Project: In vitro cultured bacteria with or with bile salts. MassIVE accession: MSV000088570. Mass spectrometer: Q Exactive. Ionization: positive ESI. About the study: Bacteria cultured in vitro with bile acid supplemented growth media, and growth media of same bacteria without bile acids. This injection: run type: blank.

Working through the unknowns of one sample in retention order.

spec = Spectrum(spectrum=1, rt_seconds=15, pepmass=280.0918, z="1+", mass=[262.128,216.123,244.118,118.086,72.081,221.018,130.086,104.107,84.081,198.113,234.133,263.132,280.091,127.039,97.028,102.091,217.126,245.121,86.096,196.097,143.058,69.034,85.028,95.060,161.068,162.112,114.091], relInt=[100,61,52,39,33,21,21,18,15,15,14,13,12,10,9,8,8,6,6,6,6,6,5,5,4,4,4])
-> Composition C8H20NNaO6P+; not identified further. A better scan would help confirm this. Some main peaks are unassigned, so the spectrum may be mixed.

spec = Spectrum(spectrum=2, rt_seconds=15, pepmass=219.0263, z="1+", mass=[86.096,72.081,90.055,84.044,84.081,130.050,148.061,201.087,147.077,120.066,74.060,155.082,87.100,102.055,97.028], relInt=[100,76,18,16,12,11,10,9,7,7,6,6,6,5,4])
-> By mass alone: 130.050 C5H8NO3+, 102.055 C4H8NO2+, 90.055 C3H8NO2+, 84.044 C4H6NO+, 74.060 C3H8NO+. Possible markers: 84.044 (glutamate or glutamine fragment).

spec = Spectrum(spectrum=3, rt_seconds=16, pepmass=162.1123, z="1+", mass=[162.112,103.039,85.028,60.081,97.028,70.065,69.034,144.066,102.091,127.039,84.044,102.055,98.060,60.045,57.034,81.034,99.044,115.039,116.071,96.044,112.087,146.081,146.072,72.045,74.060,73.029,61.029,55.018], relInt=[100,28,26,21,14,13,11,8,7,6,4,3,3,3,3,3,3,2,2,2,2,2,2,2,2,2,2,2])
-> Composition C7H16NO3+; not identified further. A better scan would help confirm this. Confidence 0.98.

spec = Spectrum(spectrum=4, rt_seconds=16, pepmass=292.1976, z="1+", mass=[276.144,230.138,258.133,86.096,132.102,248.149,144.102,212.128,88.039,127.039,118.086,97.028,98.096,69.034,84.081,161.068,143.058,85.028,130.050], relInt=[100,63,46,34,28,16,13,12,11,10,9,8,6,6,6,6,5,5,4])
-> Ion formula probably C11H26N5O4+. This ion alone may not settle the call.

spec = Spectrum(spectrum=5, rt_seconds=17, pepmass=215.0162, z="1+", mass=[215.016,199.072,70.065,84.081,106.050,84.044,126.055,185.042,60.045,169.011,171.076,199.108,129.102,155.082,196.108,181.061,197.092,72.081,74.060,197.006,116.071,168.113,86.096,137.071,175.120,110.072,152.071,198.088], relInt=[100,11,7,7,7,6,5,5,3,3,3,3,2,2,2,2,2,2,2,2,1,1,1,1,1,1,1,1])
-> Neutral losses: H2O to 197.006, CH2O2 to 169.011.

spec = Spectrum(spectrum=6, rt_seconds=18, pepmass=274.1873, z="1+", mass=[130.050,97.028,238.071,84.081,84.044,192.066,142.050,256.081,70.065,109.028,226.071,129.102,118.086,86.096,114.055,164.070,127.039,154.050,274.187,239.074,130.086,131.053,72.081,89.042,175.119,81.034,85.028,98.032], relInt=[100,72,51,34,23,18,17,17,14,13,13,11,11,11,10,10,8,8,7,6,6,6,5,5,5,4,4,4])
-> Likely formula C11H23N5O3 ([M+H]+, ion C11H24N5O3+). Class: Carboxylic acids and derivatives. A better scan would help confirm this. Confidence 0.91.

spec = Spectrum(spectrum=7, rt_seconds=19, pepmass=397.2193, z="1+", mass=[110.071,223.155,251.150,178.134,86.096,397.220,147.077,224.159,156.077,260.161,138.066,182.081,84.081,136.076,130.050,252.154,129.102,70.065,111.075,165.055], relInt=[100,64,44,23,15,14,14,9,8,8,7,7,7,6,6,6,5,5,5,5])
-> Tentatively CC(C)CC(NC(=O)C(N)Cc1cnc[nH]1)C(=O)NC(CCC(N)=O)C(=O)O or a related isomer (C17H28N6O5, [M+H]+). Class: Polypeptides. Confidence 0.51.
Possible structures for C17H28N6O5 [M+H]+ (probability): 6% CC(C)CC(NC(=O)C(N)Cc1cnc[nH]1)C(=O)NC(CCC(N)=O)C(=O)O | 4% CCC(C)C(NC(=O)C(N)Cc1cnc[nH]1)C(=O)NC(CCC(N)=O)C(=O)O | 90% something else

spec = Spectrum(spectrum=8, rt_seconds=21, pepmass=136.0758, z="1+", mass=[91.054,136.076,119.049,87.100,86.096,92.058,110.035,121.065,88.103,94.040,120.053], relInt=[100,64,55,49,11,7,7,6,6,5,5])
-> Composition C8H10NO+; not identified further. A better scan would help confirm this. Confidence 0.98.

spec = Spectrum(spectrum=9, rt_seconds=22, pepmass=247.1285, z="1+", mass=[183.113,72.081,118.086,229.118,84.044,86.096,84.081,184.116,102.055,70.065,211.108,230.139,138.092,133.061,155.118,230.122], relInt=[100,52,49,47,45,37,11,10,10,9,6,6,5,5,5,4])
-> Tentatively H-glu-val-oh, CC(C)C(NC(=O)C(N)CCC(=O)O)C(=O)O or a related isomer (C10H18N2O5, [M+H]+). Class: Carboxylic acids and derivatives. Confidence 0.65.
Possible structures for C10H18N2O5 [M+H]+ (probability): 65% H-glu-val-oh, CC(C)C(NC(=O)C(N)CCC(=O)O)C(=O)O | 4% gamma-glutamylvaline, CC(C)C(NC(=O)CCC(N)C(=O)O)C(=O)O | 31% something else

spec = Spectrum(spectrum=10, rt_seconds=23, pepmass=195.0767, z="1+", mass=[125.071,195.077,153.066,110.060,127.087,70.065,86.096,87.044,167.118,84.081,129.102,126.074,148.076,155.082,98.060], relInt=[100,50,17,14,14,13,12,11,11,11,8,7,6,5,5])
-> Tentatively O=C(O)CC1NC(=O)C2CCCN2C1=O or a related isomer (C9H12N2O4, [M+H-H2O]+). A better scan would help confirm this. Confidence 0.55.
Possible structures for C9H12N2O4 [M+H-H2O]+ (probability): 55% O=C(O)CC1NC(=O)C2CCCN2C1=O | 45% something else

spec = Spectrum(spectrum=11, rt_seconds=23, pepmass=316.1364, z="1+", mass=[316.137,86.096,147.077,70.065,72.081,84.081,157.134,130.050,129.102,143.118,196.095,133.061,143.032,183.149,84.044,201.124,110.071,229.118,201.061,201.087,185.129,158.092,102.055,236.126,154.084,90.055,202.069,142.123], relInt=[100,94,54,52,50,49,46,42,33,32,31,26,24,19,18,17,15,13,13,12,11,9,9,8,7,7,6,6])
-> Tentatively CC(C)CC(NC(C=O)C(O)C(O)C(O)CO)C(=O)O or a related isomer (C12H23NO7, [M+Na]+). Confidence 0.59.
Possible structures for C12H23NO7 [M+Na]+ (probability): 32% CC(C)CC(NC(C=O)C(O)C(O)C(O)CO)C(=O)O | 6% CCC(C)C(NC(C=O)C(O)C(O)C(O)CO)C(=O)O (in silico) | 62% something else

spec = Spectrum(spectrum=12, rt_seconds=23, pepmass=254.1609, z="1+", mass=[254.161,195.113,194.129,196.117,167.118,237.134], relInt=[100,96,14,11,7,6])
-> Fragment formulas: 237.134 C11H17N4O2+, 195.113 C10H15N2O2+, 194.129 C10H16N3O+, 167.118 C9H15N2O+. Tentatively Verpacamide A, NC(N)=NCCCC1NC(=O)C2CCCN2C1=O or a related isomer (C11H19N5O2, [M+H]+). Class: Carboxylic acids and derivatives. Confidence 0.60.
Possible structures for C11H19N5O2 [M+H]+ (probability): 60% Verpacamide A, NC(N)=NCCCC1NC(=O)C2CCCN2C1=O | 40% something else

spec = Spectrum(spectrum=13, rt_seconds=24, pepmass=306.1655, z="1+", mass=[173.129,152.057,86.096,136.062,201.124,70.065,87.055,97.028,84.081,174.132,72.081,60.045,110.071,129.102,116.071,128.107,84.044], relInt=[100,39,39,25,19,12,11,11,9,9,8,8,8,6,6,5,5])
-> Likely formula C12H23N3O6 ([M+H]+, ion C12H24N3O6+). Class: Polypeptides. Confidence 0.93.
Possible structures for C12H23N3O6 [M+H]+ (probability): 16% Ser-Leu-Ser, CC(C)CC(NC(=O)C(N)CO)C(=O)NC(CO)C(=O)O | 4% Ser-Ile-Ser, CCC(C)C(NC(=O)C(N)CO)C(=O)NC(CO)C(=O)O | 80% something else

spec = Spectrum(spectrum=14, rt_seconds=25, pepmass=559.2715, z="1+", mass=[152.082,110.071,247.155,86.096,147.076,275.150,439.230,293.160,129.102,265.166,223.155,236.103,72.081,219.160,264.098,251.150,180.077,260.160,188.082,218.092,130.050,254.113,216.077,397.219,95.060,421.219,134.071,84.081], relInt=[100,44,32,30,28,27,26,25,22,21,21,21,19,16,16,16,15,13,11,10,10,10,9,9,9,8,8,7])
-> Likely formula C23H38N6O10 ([M+H]+, ion C23H39N6O10+). Confidence 0.78.

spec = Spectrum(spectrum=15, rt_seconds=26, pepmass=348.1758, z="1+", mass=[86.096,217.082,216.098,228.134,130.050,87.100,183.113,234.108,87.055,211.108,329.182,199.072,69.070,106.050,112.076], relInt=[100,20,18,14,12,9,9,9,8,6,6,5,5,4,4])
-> Likely formula C14H25N3O7 ([M+H]+, ion C14H26N3O7+). A better scan would help confirm this. Confidence 0.92.
Possible structures for C14H25N3O7 [M+H]+ (probability): 21% Ile-Glu-Ser, CCC(C)C(N)C(=O)NC(CCC(=O)O)C(=O)NC(CO)C(=O)O | 4% Leu-Glu-Ser, CC(C)CC(N)C(=O)NC(CCC(=O)O)C(=O)NC(CO)C(=O)O | 75% something else
